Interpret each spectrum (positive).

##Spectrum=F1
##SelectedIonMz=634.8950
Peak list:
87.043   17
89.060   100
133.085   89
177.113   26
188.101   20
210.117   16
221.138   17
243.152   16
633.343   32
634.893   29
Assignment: Small ions: 89.060 C4H9O2+, 87.043 C4H7O2+. Often a marker: 89.060 (polyethylene glycol unit); isomers are possible. Retention time: 3.7 min.

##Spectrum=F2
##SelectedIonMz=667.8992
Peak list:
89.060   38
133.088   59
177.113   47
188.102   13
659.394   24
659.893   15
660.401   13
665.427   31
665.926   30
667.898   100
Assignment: Small ions: 89.060 C4H9O2+. Often a marker: 89.060 (polyethylene glycol unit); isomers are possible. Retention time: 3.7 min.

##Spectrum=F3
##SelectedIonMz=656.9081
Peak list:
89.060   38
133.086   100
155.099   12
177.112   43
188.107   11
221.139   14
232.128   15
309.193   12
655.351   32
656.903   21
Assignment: Small ions: 89.060 C4H9O2+. Often a marker: 89.060 (polyethylene glycol unit); isomers are possible. Retention time: 3.7 min.

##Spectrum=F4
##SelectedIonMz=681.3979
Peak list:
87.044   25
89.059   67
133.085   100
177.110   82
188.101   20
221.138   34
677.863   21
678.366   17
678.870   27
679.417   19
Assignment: Small ions: 89.059 C4H9O2+, 87.044 C4H7O2+. Often a marker: 89.059 (polyethylene glycol unit); isomers are possible. Retention time: 3.7 min.

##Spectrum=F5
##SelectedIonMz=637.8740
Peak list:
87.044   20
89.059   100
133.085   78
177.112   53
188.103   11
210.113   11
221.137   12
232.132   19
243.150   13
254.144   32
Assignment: Small ions: 89.059 C4H9O2+, 87.044 C4H7O2+. Often a marker: 89.059 (polyethylene glycol unit); isomers are possible. Retention time: 3.7 min.

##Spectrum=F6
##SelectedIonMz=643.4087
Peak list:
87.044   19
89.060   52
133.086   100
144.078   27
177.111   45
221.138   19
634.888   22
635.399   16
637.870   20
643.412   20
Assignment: Ion formula probably C34H59O11+. This scan alone may not settle the call. Retention time: 3.7 min.
Peak assignments: 87.044 C4H7O2+; 89.060 C4H9O2+; 221.138 C10H21O5+

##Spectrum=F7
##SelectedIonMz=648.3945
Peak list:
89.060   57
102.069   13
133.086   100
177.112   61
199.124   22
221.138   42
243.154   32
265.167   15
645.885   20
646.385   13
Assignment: Ion formula probably C32H58NO12+. This scan alone may not settle the call. Retention time: 3.7 min.
Peak assignments: 89.060 C4H9O2+; 221.138 C10H21O5+; 265.167 C15H23NO3+•

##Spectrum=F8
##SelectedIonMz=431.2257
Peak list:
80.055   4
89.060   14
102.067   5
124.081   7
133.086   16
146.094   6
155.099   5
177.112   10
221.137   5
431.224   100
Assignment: Ion C19H36NaO9+, likely [M+Na]+ of C19H36O9; structure open. This ion alone may not settle the call. Retention time: 3.7 min.
Peak assignments: 89.060 C4H9O2+; 221.137 C10H21O5+; 431.224 precursor

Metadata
Species: Homo sapiens
MS platform: maXis impact HD
This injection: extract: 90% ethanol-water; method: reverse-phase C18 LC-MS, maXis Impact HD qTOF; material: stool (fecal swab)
Study: American Gut Phase 1 - Metabolomics
